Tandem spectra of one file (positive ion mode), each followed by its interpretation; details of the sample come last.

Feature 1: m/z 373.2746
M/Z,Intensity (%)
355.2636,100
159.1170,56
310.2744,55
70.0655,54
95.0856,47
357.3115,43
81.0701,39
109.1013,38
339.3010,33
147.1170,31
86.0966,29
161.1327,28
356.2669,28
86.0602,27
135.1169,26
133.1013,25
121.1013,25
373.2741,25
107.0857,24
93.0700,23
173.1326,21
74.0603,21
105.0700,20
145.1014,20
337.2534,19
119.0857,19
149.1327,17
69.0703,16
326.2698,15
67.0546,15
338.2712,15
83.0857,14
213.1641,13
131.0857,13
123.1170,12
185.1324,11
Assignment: Mass differences fit H2O to 355.2636, 2 H2O to 337.2534. Fragments with one fitting formula: 173.1326 C13H17+, 161.1327 C12H17+, 159.1170 C12H15+, 149.1327 C11H17+, 147.1170 C11H15+, 145.1014 C11H13+, 135.1169 C10H15+, 133.1013 C10H13+, 131.0857 C10H11+, 123.1170 C9H15+, 119.0857 C9H11+, 109.1013 C8H13+, 107.0857 C8H11+, 105.0700 C8H9+, 95.0856 C7H11+, 93.0700 C7H9+, 86.0966 C5H12N+, 86.0602 C4H8NO+, 83.0857 C6H11+, 81.0701 C6H9+, 74.0603 C3H8NO+, 70.0655 C4H8N+, 69.0703 C5H9+, 67.0546 C5H7+. Possible markers: 86.0966 (leucine or isoleucine immonium), 70.0655 (proline immonium). Formula: undetermined. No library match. Eluted at 3.9 min.

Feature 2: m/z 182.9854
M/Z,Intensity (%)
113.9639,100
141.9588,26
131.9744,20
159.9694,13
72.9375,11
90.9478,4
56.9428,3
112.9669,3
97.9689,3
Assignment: Reads as inorganic or metal-containing ion. Eluted at 4.0 min.

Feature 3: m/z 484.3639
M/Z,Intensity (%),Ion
75.0266,100,
413.3055,70,C27H41O3+ (loss of H9NO3)
255.2110,38,C19H27+
77.0224,32,
95.0856,27,C7H11+
414.3089,21,
81.0701,21,C6H9+
93.0701,18,C7H9+
107.0857,18,C8H11+
121.1014,17,
161.1328,17,C12H17+
159.1171,17,C12H15+
197.0811,16,C10H13O4+
213.1641,16,C16H21+
147.1171,16,C11H15+
76.0300,16,
133.1014,15,C10H13+
92.0530,15,
109.1014,15,C8H13+
395.2947,14,C27H39O2+ (loss of H11NO4)
135.1170,14,C10H15+
145.1013,14,C11H13+
109.0650,13,C7H9O+
187.1483,13,C14H19+
119.0858,12,C9H11+
105.0701,11,C8H9+
257.2265,11,C19H29+
173.1327,11,C13H17+
157.1014,11,C12H13+
431.3169,9,C27H43O4+ (loss of 2 H2O + NH3)
129.0547,9,C6H9O3+
253.1954,9,C19H25+
120.0810,9,
131.0857,9,C10H11+
241.1953,8,C18H25+
123.0806,8,C8H11O+
Assignment: Ion C27H50NO6+, likely [M+NH4]+ of C27H46O6; structure open. Eluted at 3.9 min.

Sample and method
Organism: Mus musculus
Instrument: Q Exactive
Sample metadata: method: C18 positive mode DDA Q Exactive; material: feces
Study: Maternal Infant Mouse Antibiotics
